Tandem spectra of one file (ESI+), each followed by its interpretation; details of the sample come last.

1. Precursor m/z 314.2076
add_peak(215.139, 100)(C10H19N2O3+ loss of C5H9NO) add_peak(152.057, 16) add_peak(197.129, 15)(C10H17N2O2+ loss of C5H11NO2) add_peak(314.208, 15)(C15H28N3O4+ precursor) add_peak(169.133, 13)(C9H17N2O+ loss of C6H11NO3) add_peak(163.043, 6) add_peak(116.071, 4)(C5H10NO2+ loss of C10H18N2O2) add_peak(145.033, 4) add_peak(171.150, 3)
ID: Likely Val-Pro-Val, CC(C)C(N)C(=O)N1CCCC1C(=O)NC(C(=O)O)C(C)C or a close isomer (C15H27N3O4, [M+H]+). (p = 0.71). Elutes at 1.3 min.
Structure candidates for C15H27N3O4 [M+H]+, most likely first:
0.71 Val-Pro-Val, CC(C)C(N)C(=O)N1CCCC1C(=O)NC(C(=O)O)C(C)C
0.29 something else

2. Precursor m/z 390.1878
add_peak(132.102, 100)(C6H14NO2+) add_peak(86.097, 73)(C5H12N+) add_peak(84.045, 59)(C4H6NO+) add_peak(241.082, 35)(C10H13N2O5+ loss of C6H15NO3) add_peak(195.077, 33)(C9H11N2O3+ loss of C7H17NO5) add_peak(102.055, 27)(C4H8NO2+) add_peak(213.087, 26)(C9H13N2O4+ loss of C7H15NO4) add_peak(231.098, 25)(C9H15N2O5+ loss of C7H13NO3) add_peak(243.134, 20)(C11H19N2O4+ loss of C5H9NO4) add_peak(167.082, 17)(C8H11N2O2+) add_peak(259.093, 14)(C10H15N2O6+ loss of C6H13NO2) add_peak(197.128, 14)(C10H17N2O2+ loss of C6H11NO6) add_peak(129.066, 12)(C5H9N2O2+) add_peak(130.050, 6)(C5H8NO3+)
ID: [M+H]+ of C16H27N3O8; a weak lead is Glu-Glu-Leu, CC(C)CC(NC(=O)C(CCC(=O)O)NC(=O)C(N)CCC(=O)O)C(=O)O or something close to it. (p = 0.52). Elutes at 1.3 min.
Structure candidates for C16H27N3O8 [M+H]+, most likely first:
0.34 Glu-Glu-Leu, CC(C)CC(NC(=O)C(CCC(=O)O)NC(=O)C(N)CCC(=O)O)C(=O)O
0.10 Glu-Glu-Ile, CCC(C)C(NC(=O)C(CCC(=O)O)NC(=O)C(N)CCC(=O)O)C(=O)O
0.56 something else

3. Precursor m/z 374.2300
add_peak(86.097, 100)(C5H12N+) add_peak(199.181, 59)(C11H23N2O+ loss of C6H9NO5) add_peak(227.176, 18)(C12H23N2O2+ loss of C5H9NO4) add_peak(261.145, 10)(C11H21N2O5+ loss of C6H11NO) add_peak(148.061, 8)(C5H10NO4+)
ID: [M+H]+ of C17H31N3O6; a weak lead is Ile-Ile-Glu, CCC(C)C(N)C(=O)NC(C(=O)NC(CCC(=O)O)C(=O)O)C(C)CC or something close to it. (p = 0.51). Elutes at 1.3 min.
Structure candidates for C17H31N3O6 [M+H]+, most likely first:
0.16 Ile-Ile-Glu, CCC(C)C(N)C(=O)NC(C(=O)NC(CCC(=O)O)C(=O)O)C(C)CC
0.10 Leu-Leu-Glu, CC(C)CC(N)C(=O)NC(CC(C)C)C(=O)NC(CCC(=O)O)C(=O)O
0.07 Ile-Leu-Glu, CCC(C)C(N)C(=O)NC(CC(C)C)C(=O)NC(CCC(=O)O)C(=O)O
0.05 Leu-Ile-Glu, CCC(C)C(NC(=O)C(N)CC(C)C)C(=O)NC(CCC(=O)O)C(=O)O
0.62 something else

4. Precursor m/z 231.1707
add_peak(231.171, 100)(C11H23N2O3+ precursor) add_peak(132.102, 99)(C6H14NO2+ loss of C5H9NO) add_peak(86.097, 81)(C5H12N+ loss of C6H11NO3) add_peak(185.165, 30)(C10H21N2O+ loss of CH2O2) add_peak(84.081, 4)(C5H10N+ loss of C6H13NO3) add_peak(129.102, 3)
ID: Likely formula C11H22N2O3 ([M+H]+, ion C11H23N2O3+). (p = 0.99). Elutes at 1.3 min.
Structure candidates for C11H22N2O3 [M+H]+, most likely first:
0.25 Valylleucine, CC(C)CC(NC(=O)C(N)C(C)C)C(=O)O
0.11 ValylIsoleucine, CCC(C)C(NC(=O)C(N)C(C)C)C(=O)O
0.04 Leucylvaline, CC(C)CC(N)C(=O)NC(C(=O)O)C(C)C
0.60 something else

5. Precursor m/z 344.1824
add_peak(185.092, 100)(C8H13N2O3+ loss of C7H13NO3) add_peak(229.155, 76)(C11H21N2O3+ loss of C4H5NO3) add_peak(213.087, 54)(C9H13N2O4+ loss of C6H13NO2) add_peak(86.097, 46)(C5H12N+) add_peak(344.185, 39)(C15H26N3O6+ precursor) add_peak(309.145, 23)(C15H21N2O5+ loss of H2O + NH3) add_peak(239.139, 16)(C12H19N2O3+ loss of C3H7NO3) add_peak(132.102, 15)(C6H14NO2+) add_peak(267.133, 14)(C13H19N2O4+ loss of C2H7NO2) add_peak(88.039, 14)(C3H6NO2+) add_peak(167.082, 13)(C8H11N2O2+ loss of C7H15NO4) add_peak(125.071, 13)(C6H9N2O+) add_peak(196.061, 11)(C9H10NO4+ loss of C6H16N2O2) add_peak(326.172, 9)(C15H24N3O5+ loss of H2O)
ID: [M+H]+ of C15H25N3O6; a weak lead is Asp-Pro-Ile, CCC(C)C(NC(=O)C1CCCN1C(=O)C(N)CC(=O)O)C(=O)O or something close to it. (p = 0.52). Elutes at 1.4 min.
Structure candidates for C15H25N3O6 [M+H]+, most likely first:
0.34 Asp-Pro-Ile, CCC(C)C(NC(=O)C1CCCN1C(=O)C(N)CC(=O)O)C(=O)O
0.16 Asp-Pro-Leu, CC(C)CC(NC(=O)C1CCCN1C(=O)C(N)CC(=O)O)C(=O)O
0.50 something else

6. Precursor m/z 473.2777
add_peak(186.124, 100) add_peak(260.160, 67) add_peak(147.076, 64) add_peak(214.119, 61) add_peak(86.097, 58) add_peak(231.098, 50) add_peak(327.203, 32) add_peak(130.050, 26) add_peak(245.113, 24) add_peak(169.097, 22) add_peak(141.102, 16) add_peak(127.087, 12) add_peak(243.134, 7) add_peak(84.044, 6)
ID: Small ions: 147.076 C5H11N2O3+, 130.050 C5H8NO3+, 127.087 C6H11N2O+, 86.097 C5H12N+, 84.044 C4H6NO+. Commonly read as 86.097 (leucine or isoleucine immonium), though other structures fit. Elutes at 1.4 min.

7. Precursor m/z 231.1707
add_peak(132.102, 100)(C6H14NO2+ loss of C5H9NO) add_peak(86.097, 93)(C5H12N+ loss of C6H11NO3) add_peak(231.171, 93)(C11H23N2O3+ precursor) add_peak(84.081, 31)(C5H10N+ loss of C6H13NO3) add_peak(185.165, 28)(C10H21N2O+ loss of CH2O2) add_peak(129.102, 21)(C6H13N2O+ loss of C5H10O2) add_peak(84.045, 8)(C4H6NO+ loss of C7H17NO2) add_peak(120.080, 8)(C8H10N+ loss of C3H13NO3) add_peak(88.039, 6)(C3H6NO2+ loss of C8H17NO) add_peak(152.070, 5) add_peak(102.056, 5)(C4H8NO2+ loss of C7H15NO) add_peak(223.973, 4) add_peak(189.152, 4)
ID: Likely formula C11H22N2O3 ([M+H]+, ion C11H23N2O3+). (p = 0.98). Elutes at 1.4 min.
Structure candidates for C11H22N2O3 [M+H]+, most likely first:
0.25 Valylleucine, CC(C)CC(NC(=O)C(N)C(C)C)C(=O)O
0.11 ValylIsoleucine, CCC(C)C(NC(=O)C(N)C(C)C)C(=O)O
0.04 Leucylvaline, CC(C)CC(N)C(=O)NC(C(=O)O)C(C)C
0.60 something else

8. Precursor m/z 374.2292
add_peak(86.097, 100)(C5H12N+) add_peak(199.181, 51)(C11H23N2O+ loss of C6H9NO5) add_peak(227.176, 18)(C12H23N2O2+ loss of C5H9NO4) add_peak(261.145, 12)(C11H21N2O5+ loss of C6H11NO) add_peak(148.061, 9)(C5H10NO4+)
ID: [M+H]+ of C17H31N3O6; a weak lead is Ile-Ile-Glu, CCC(C)C(N)C(=O)NC(C(=O)NC(CCC(=O)O)C(=O)O)C(C)CC or something close to it. (p = 0.51). Elutes at 1.4 min.
Structure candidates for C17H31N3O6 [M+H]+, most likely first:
0.17 Ile-Ile-Glu, CCC(C)C(N)C(=O)NC(C(=O)NC(CCC(=O)O)C(=O)O)C(C)CC
0.10 Leu-Leu-Glu, CC(C)CC(N)C(=O)NC(CC(C)C)C(=O)NC(CCC(=O)O)C(=O)O
0.07 Ile-Leu-Glu, CCC(C)C(N)C(=O)NC(CC(C)C)C(=O)NC(CCC(=O)O)C(=O)O
0.05 Leu-Ile-Glu, CCC(C)C(NC(=O)C(N)CC(C)C)C(=O)NC(CCC(=O)O)C(=O)O
0.61 something else

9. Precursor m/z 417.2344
add_peak(86.097, 100)(C5H12N+) add_peak(129.102, 64)(C6H13N2O+) add_peak(84.081, 34)(C5H10N+) add_peak(217.119, 25)(C9H17N2O4+) add_peak(185.165, 20)(C10H21N2O+) add_peak(171.113, 18)(C8H15N2O2+) add_peak(199.181, 14)(C11H23N2O+) add_peak(247.129, 14)(C10H19N2O5+ loss of C8H14N2O2) add_peak(143.118, 13)(C7H15N2O+) add_peak(213.159, 10)(C11H21N2O2+) add_peak(226.118, 10)(C10H16N3O3+ loss of C8H17NO4) add_peak(229.155, 10)(C11H21N2O3+ loss of C7H12N2O4) add_peak(304.159, 7) add_peak(173.129, 7)(C8H17N2O2+)
ID: Likely formula C18H32N4O7 ([M+H]+, ion C18H33N4O7+). (p = 0.75). Elutes at 1.4 min.

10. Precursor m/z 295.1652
add_peak(86.097, 100)(C5H12N+) add_peak(120.081, 60)(C8H10N+ loss of C7H13NO4) add_peak(166.086, 56)(C9H12NO2+ loss of C6H11NO2) add_peak(231.113, 35)(C13H15N2O2+ loss of C2H8O2) add_peak(277.119, 27) add_peak(159.077, 26)(C6H11N2O3+ loss of C9H12O) add_peak(84.045, 23)(C4H6NO+) add_peak(137.023, 14)(C7H5O3+ loss of C8H18N2O) add_peak(182.081, 13)(C9H12NO3+ loss of C6H11NO) add_peak(136.076, 9)(C8H10NO+ loss of C7H13NO3) add_peak(102.055, 8)(C4H8NO2+ loss of C11H15NO2) add_peak(295.166, 6)(C15H23N2O4+ precursor) add_peak(165.055, 6)(C9H9O3+ loss of C6H14N2O) add_peak(186.092, 5)(C12H12NO+ loss of C3H11NO3)
ID: [M+H]+ of C15H22N2O4; a weak lead is H-Leu-Tyr-OH, CC(C)CC(N)C(=O)NC(Cc1ccc(O)cc1)C(=O)O or something close to it. Class: Carboxylic acids and derivatives. (p = 0.54). Elutes at 1.5 min.
Structure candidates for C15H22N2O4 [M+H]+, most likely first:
0.54 H-Leu-Tyr-OH, CC(C)CC(N)C(=O)NC(Cc1ccc(O)cc1)C(=O)O
0.11 Ile-Tyr, CCC(C)C(N)C(=O)NC(Cc1ccc(O)cc1)C(=O)O
0.35 something else

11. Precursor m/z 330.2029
add_peak(229.155, 100)(C11H21N2O3+ loss of C4H7NO2) add_peak(116.071, 36)(C5H10NO2+) add_peak(187.144, 35)(C9H19N2O2+ loss of C6H9NO3) add_peak(330.203, 34)(C15H28N3O5+ precursor) add_peak(171.113, 32)(C8H15N2O2+ loss of C7H13NO3) add_peak(86.097, 26)(C5H12N+) add_peak(199.108, 26)(C9H15N2O3+ loss of C6H13NO2) add_peak(84.081, 9)(C5H10N+) add_peak(215.139, 8)(C10H19N2O3+ loss of C5H9NO2) add_peak(312.156, 8) add_peak(153.103, 7)(C8H13N2O+ loss of C7H15NO4) add_peak(129.102, 6)(C6H13N2O+) add_peak(211.108, 6)(C10H15N2O3+ loss of C5H13NO2) add_peak(127.087, 6)(C6H11N2O+)
ID: [M+H]+ of C15H27N3O5; a weak lead is Thr-Pro-Ile, CCC(C)C(NC(=O)C1CCCN1C(=O)C(N)C(C)O)C(=O)O or something close to it. (p = 0.52). Elutes at 1.5 min.
Structure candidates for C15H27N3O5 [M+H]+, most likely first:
0.42 Thr-Pro-Ile, CCC(C)C(NC(=O)C1CCCN1C(=O)C(N)C(C)O)C(=O)O
0.17 Thr-Pro-Leu, CC(C)CC(NC(=O)C1CCCN1C(=O)C(N)C(C)O)C(=O)O
0.41 something else

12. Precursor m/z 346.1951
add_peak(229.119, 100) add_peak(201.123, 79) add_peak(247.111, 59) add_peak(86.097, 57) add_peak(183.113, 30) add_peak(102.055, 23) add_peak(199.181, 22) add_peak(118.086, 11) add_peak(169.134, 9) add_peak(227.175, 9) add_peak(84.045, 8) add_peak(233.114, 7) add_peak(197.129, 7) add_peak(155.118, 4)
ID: Small ions: 118.086 C5H12NO2+, 102.055 C4H8NO2+, 86.097 C5H12N+, 84.045 C4H6NO+. Commonly read as 86.097 (leucine or isoleucine immonium), though other structures fit. Elutes at 1.5 min.

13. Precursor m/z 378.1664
add_peak(201.123, 100)(C9H17N2O3+ loss of C9H7NO3) add_peak(229.119, 73)(C10H17N2O4+ loss of C8H7NO2) add_peak(136.076, 70)(C8H10NO+) add_peak(116.071, 53)(C5H10NO2+) add_peak(235.145, 37)(C13H19N2O2+ loss of C5H5NO4) add_peak(261.091, 32)(C16H11N3O+•) add_peak(150.058, 29) add_peak(102.055, 28)(C4H8NO2+) add_peak(167.082, 21)(C8H11N2O2+) add_peak(263.139, 14)(C14H19N2O3+ loss of C4H5NO3) add_peak(213.087, 13)(C9H13N2O4+ loss of C9H11NO2) add_peak(84.045, 9)(C4H6NO+) add_peak(104.053, 8) add_peak(279.102, 6)
ID: Tentative composition C18H24N3O6+. This ion alone may not settle the call. (p = 0.89). Elutes at 1.5 min.

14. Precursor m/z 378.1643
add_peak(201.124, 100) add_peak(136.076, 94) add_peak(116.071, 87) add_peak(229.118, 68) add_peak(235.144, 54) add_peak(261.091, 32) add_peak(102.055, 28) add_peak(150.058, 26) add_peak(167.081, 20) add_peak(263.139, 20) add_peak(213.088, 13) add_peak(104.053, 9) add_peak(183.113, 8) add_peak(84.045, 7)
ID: Small ions: 136.076 C8H10NO+, 116.071 C5H10NO2+, 102.055 C4H8NO2+, 84.045 C4H6NO+. Commonly read as 136.076 (tyrosine immonium), though other structures fit. Elutes at 1.5 min.

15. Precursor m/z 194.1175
add_peak(194.118, 100)(C11H16NO2+ precursor) add_peak(135.044, 49)(C8H7O2+ loss of C3H9N) add_peak(177.139, 27) add_peak(137.024, 9) add_peak(84.081, 6)(C5H10N+ loss of C6H6O2) add_peak(107.049, 4)(C7H7O+ loss of C4H9NO) add_peak(135.092, 2) add_peak(129.102, 2)
ID: Ion formula C11H16NO2+; adduct and structure open. A better scan would help confirm this. (p = 0.98). Elutes at 1.5 min.
Structure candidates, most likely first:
0.30 isoproterenol, CC(C)NCC(O)c1ccc(O)c(O)c1 as [M+H-H2O]+
0.04 2-phenyl-2-(propan-2-ylamino)acetic acid, CC(C)NC(C(=O)O)c1ccccc1 as [M+H]+
0.66 something else

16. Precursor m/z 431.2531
add_peak(86.097, 100)(C5H12N+) add_peak(217.118, 28)(C9H17N2O4+) add_peak(157.134, 27)(C8H17N2O+) add_peak(199.180, 25)(C11H23N2O+) add_peak(247.129, 23)(C10H19N2O5+ loss of C9H16N2O2) add_peak(185.129, 18)(C9H17N2O2+) add_peak(148.060, 16)(C5H10NO4+) add_peak(261.146, 15) add_peak(143.118, 14)(C7H15N2O+) add_peak(227.176, 11)(C12H23N2O2+) add_peak(185.165, 9)(C10H21N2O+) add_peak(205.083, 9)(C7H13N2O5+) add_peak(171.113, 7)(C8H15N2O2+) add_peak(431.255, 6)(C19H35N4O7+ precursor)
ID: Likely formula C19H34N4O7 ([M+H]+, ion C19H35N4O7+). (p = 0.78). Elutes at 1.5 min.

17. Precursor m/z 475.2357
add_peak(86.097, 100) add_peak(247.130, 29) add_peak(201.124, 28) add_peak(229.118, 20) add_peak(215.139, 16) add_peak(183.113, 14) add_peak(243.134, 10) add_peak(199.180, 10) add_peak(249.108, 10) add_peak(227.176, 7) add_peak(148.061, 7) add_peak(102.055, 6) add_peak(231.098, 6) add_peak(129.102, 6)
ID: Small ions: 148.061 C5H10NO4+, 129.102 C6H13N2O+, 102.055 C4H8NO2+, 86.097 C5H12N+. Commonly read as 86.097 (leucine or isoleucine immonium), though other structures fit. Elutes at 1.5 min.

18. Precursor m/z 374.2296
add_peak(86.097, 100)(C5H12N+) add_peak(199.181, 49)(C11H23N2O+ loss of C6H9NO5) add_peak(227.176, 21)(C12H23N2O2+ loss of C5H9NO4) add_peak(261.145, 12)(C11H21N2O5+ loss of C6H11NO) add_peak(148.061, 11)(C5H10NO4+)
ID: [M+H]+ of C17H31N3O6; a weak lead is Ile-Ile-Glu, CCC(C)C(N)C(=O)NC(C(=O)NC(CCC(=O)O)C(=O)O)C(C)CC or something close to it. (p = 0.51). Elutes at 1.5 min.
Structure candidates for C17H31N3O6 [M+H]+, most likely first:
0.17 Ile-Ile-Glu, CCC(C)C(N)C(=O)NC(C(=O)NC(CCC(=O)O)C(=O)O)C(C)CC
0.10 Leu-Leu-Glu, CC(C)CC(N)C(=O)NC(CC(C)C)C(=O)NC(CCC(=O)O)C(=O)O
0.07 Ile-Leu-Glu, CCC(C)C(N)C(=O)NC(CC(C)C)C(=O)NC(CCC(=O)O)C(=O)O
0.05 Leu-Ile-Glu, CCC(C)C(NC(=O)C(N)CC(C)C)C(=O)NC(CCC(=O)O)C(=O)O
0.61 something else

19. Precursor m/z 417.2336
add_peak(86.097, 100)(C5H12N+) add_peak(129.102, 75)(C6H13N2O+) add_peak(199.181, 38)(C11H23N2O+) add_peak(84.081, 30)(C5H10N+) add_peak(417.235, 18)(C18H33N4O7+ precursor) add_peak(227.175, 13)(C12H23N2O2+ loss of C6H10N2O5) add_peak(247.129, 12)(C10H19N2O5+ loss of C8H14N2O2) add_peak(143.118, 12)(C7H15N2O+) add_peak(185.164, 11)(C10H21N2O+) add_peak(229.155, 9)(C11H21N2O3+ loss of C7H12N2O4) add_peak(171.112, 8)(C8H15N2O2+) add_peak(260.197, 7)(C12H26N3O3+ loss of C6H7NO4) add_peak(173.092, 7)(C7H13N2O3+) add_peak(268.130, 6)(C12H18N3O4+ loss of C6H15NO3)
ID: Likely formula C18H32N4O7 ([M+H]+, ion C18H33N4O7+). (p = 0.76). Elutes at 1.5 min.

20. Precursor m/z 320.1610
add_peak(173.092, 100)(C7H13N2O3+ loss of C9H9NO) add_peak(120.081, 30)(C8H10N+) add_peak(320.160, 14)(C16H22N3O4+ precursor) add_peak(217.134, 11)(C13H17N2O+ loss of C3H5NO3) add_peak(245.129, 8)(C14H17N2O2+ loss of C2H5NO2) add_peak(84.081, 3)
ID: [M+H]+ of C16H21N3O4; a weak lead is Phe-Pro-Gly, NC(Cc1ccccc1)C(=O)N1CCCC1C(=O)NCC(=O)O or something close to it. Class: Carboxylic acids and derivatives. (p = 0.68). Elutes at 1.6 min.
Structure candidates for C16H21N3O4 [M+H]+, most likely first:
0.68 Phe-Pro-Gly, NC(Cc1ccccc1)C(=O)N1CCCC1C(=O)NCC(=O)O
0.32 something else

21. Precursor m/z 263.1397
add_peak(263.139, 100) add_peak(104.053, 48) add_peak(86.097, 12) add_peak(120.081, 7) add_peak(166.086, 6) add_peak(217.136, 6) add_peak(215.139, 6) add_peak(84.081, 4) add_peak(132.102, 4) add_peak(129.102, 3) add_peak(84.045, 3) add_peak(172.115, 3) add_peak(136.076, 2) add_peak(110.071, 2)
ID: Ion formula C14H19N2O3+; adduct and structure open. May be an in-source fragment. Elutes at 1.6 min.

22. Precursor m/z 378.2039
add_peak(136.076, 100)(C8H10NO+) add_peak(116.071, 85)(C5H10NO2+) add_peak(235.144, 69)(C13H19N2O2+ loss of C6H9NO3) add_peak(263.139, 21)(C14H19N2O3+ loss of C5H9NO2) add_peak(231.098, 8)(C9H15N2O5+ loss of C10H13N) add_peak(86.097, 6)(C5H12N+) add_peak(279.134, 5)(C14H19N2O4+ loss of C5H9NO) add_peak(120.081, 5)(C8H10N+)
ID: [M+H]+ of C19H27N3O5; a weak lead is Tyr-Val-Pro, CC(C)C(NC(=O)C(N)Cc1ccc(O)cc1)C(=O)N1CCCC1C(=O)O or something close to it. (p = 0.52). Elutes at 1.6 min.
Structure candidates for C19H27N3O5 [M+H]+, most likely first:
0.27 Val-Tyr-Pro, CC(C)C(N)C(=O)NC(Cc1ccc(O)cc1)C(=O)N1CCCC1C(=O)O
0.20 Tyr-Val-Pro, CC(C)C(NC(=O)C(N)Cc1ccc(O)cc1)C(=O)N1CCCC1C(=O)O
0.53 something else

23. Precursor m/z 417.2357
add_peak(129.102, 100)(C6H13N2O+) add_peak(86.097, 68)(C5H12N+) add_peak(84.081, 39)(C5H10N+) add_peak(417.237, 24)(C18H33N4O7+ precursor) add_peak(199.180, 16)(C11H23N2O+) add_peak(229.154, 13)(C11H21N2O3+ loss of C7H12N2O4) add_peak(173.092, 9)(C7H13N2O3+) add_peak(260.197, 7)(C12H26N3O3+ loss of C6H7NO4) add_peak(227.176, 7)(C12H23N2O2+ loss of C6H10N2O5) add_peak(157.134, 7)(C8H17N2O+) add_peak(268.130, 7)(C12H18N3O4+ loss of C6H15NO3) add_peak(226.119, 7)(C10H16N3O3+ loss of C8H17NO4) add_peak(147.113, 6)(C6H15N2O2+) add_peak(399.225, 6)(C18H31N4O6+ loss of H2O)
ID: Likely formula C18H32N4O7 ([M+H]+, ion C18H33N4O7+). (p = 0.77). Elutes at 1.6 min.

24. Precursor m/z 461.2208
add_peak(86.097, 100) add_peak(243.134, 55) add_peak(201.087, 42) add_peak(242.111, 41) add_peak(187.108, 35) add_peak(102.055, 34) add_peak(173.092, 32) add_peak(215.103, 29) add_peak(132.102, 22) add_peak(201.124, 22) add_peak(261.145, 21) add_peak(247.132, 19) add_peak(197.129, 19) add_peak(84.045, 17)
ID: Small ions: 173.092 C7H13N2O3+, 132.102 C6H14NO2+, 102.055 C4H8NO2+, 86.097 C5H12N+, 84.045 C4H6NO+. Commonly read as 86.097 (leucine or isoleucine immonium), 84.045 (glutamate or glutamine fragment), though other structures fit. Elutes at 1.6 min.

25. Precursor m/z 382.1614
add_peak(189.087, 100)(C7H13N2O4+ loss of C10H11NO3) add_peak(217.082, 70)(C8H13N2O5+ loss of C9H11NO2) add_peak(154.050, 40)(C7H8NO3+) add_peak(120.081, 38)(C8H10N+) add_peak(171.077, 38)(C7H11N2O3+) add_peak(166.086, 37)(C9H12NO2+) add_peak(126.055, 31)(C6H8NO2+) add_peak(102.055, 16)(C4H8NO2+) add_peak(144.066, 11)(C6H10NO3+) add_peak(84.045, 8)(C4H6NO+) add_peak(277.118, 7)(C14H17N2O4+ loss of C3H7NO3) add_peak(87.055, 7)(C3H7N2O+) add_peak(231.113, 6)(C13H15N2O2+ loss of C4H9NO5) add_peak(172.061, 5)(C7H10NO4+)
ID: Likely Ser-Glu-Phe, NC(CO)C(=O)NC(CCC(=O)O)C(=O)NC(Cc1ccccc1)C(=O)O or a close isomer (C17H23N3O7, [M+H]+). (p = 0.75). Elutes at 1.7 min.
Structure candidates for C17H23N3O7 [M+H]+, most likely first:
0.75 Ser-Glu-Phe, NC(CO)C(=O)NC(CCC(=O)O)C(=O)NC(Cc1ccccc1)C(=O)O
0.25 something else

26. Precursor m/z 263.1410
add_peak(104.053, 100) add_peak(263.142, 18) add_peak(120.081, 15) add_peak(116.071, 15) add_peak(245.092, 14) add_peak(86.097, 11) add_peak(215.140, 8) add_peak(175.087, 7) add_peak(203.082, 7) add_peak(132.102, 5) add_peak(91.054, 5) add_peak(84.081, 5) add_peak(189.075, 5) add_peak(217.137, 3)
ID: Small ions: 132.102 C6H14NO2+, 120.081 C8H10N+, 116.071 C5H10NO2+, 91.054 C7H7+, 86.097 C5H12N+, 84.081 C5H10N+. Commonly read as 120.081 (phenylalanine immonium), though other structures fit. Elutes at 1.7 min.

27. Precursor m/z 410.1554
add_peak(217.082, 100)(C8H13N2O5+ loss of C10H11NO3) add_peak(120.081, 67)(C8H10N+) add_peak(166.086, 56)(C9H12NO2+) add_peak(181.061, 55)(C8H9N2O3+) add_peak(245.077, 42)(C9H13N2O6+ loss of C9H11NO2) add_peak(84.045, 36)(C4H6NO+) add_peak(199.071, 30)(C8H11N2O4+) add_peak(102.055, 24)(C4H8NO2+) add_peak(88.040, 21)(C3H6NO2+) add_peak(157.061, 12)(C6H9N2O3+) add_peak(86.097, 9)(C5H12N+) add_peak(277.119, 9)(C14H17N2O4+ loss of C4H7NO4) add_peak(172.061, 7)(C7H10NO4+) add_peak(154.050, 7)(C7H8NO3+)
ID: [M+H]+ of C18H23N3O8; a weak lead is Asp-Glu-Phe, NC(CC(=O)O)C(=O)NC(CCC(=O)O)C(=O)NC(Cc1ccccc1)C(=O)O or something close to it. (p = 0.63). Elutes at 1.7 min.
Structure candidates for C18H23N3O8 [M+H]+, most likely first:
0.63 Asp-Glu-Phe, NC(CC(=O)O)C(=O)NC(CCC(=O)O)C(=O)NC(Cc1ccccc1)C(=O)O
0.37 something else

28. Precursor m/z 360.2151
add_peak(132.102, 100)(C6H14NO2+) add_peak(183.113, 97)(C9H15N2O2+ loss of C7H15NO4) add_peak(201.124, 92)(C9H17N2O3+ loss of C7H13NO3) add_peak(86.097, 83)(C5H12N+) add_peak(211.108, 22)(C10H15N2O3+ loss of C6H15NO3) add_peak(229.119, 21)(C10H17N2O4+ loss of C6H13NO2) add_peak(102.055, 16)(C4H8NO2+) add_peak(84.045, 14)(C4H6NO+) add_peak(116.071, 11)(C5H10NO2+) add_peak(156.102, 11)(C8H14NO2+) add_peak(138.092, 10)(C8H12NO+) add_peak(169.134, 9)(C9H17N2O+ loss of C7H13NO5) add_peak(217.137, 8) add_peak(231.170, 6)(C11H23N2O3+ loss of C5H7NO3)
ID: [M+H]+ of C16H29N3O6; a weak lead is Glu-Val-Leu, CC(C)CC(NC(=O)C(NC(=O)C(N)CCC(=O)O)C(C)C)C(=O)O or something close to it. (p = 0.51). Elutes at 1.8 min.
Structure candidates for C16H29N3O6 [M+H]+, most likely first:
0.32 Glu-Val-Leu, CC(C)CC(NC(=O)C(NC(=O)C(N)CCC(=O)O)C(C)C)C(=O)O
0.11 Glu-Val-Ile, CCC(C)C(NC(=O)C(NC(=O)C(N)CCC(=O)O)C(C)C)C(=O)O
0.57 something else

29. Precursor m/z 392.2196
add_peak(136.076, 100)(C8H10NO+) add_peak(116.071, 94)(C5H10NO2+) add_peak(86.097, 77)(C5H12N+) add_peak(249.160, 74)(C14H21N2O2+ loss of C6H9NO3) add_peak(277.155, 23)(C15H21N2O3+ loss of C5H9NO2) add_peak(279.134, 10)(C14H19N2O4+ loss of C6H11NO) add_peak(245.112, 10)(C10H17N2O5+ loss of C10H13N) add_peak(120.081, 4) add_peak(149.024, 3)
ID: Likely formula C20H29N3O5 ([M+H]+, ion C20H30N3O5+). Class: Carboxylic acids and derivatives. (p = 0.97). Elutes at 1.9 min.
Structure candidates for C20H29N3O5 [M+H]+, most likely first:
0.20 Leu-Tyr-Pro, CC(C)CC(N)C(=O)NC(Cc1ccc(O)cc1)C(=O)N1CCCC1C(=O)O
0.11 Ile-Tyr-Pro, CCC(C)C(N)C(=O)NC(Cc1ccc(O)cc1)C(=O)N1CCCC1C(=O)O
0.69 something else

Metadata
Source: Bacillus subtilis
Mass spectrometer: Q Exactive
Dataset: Bacillus-Fungus interaction IV
Accession: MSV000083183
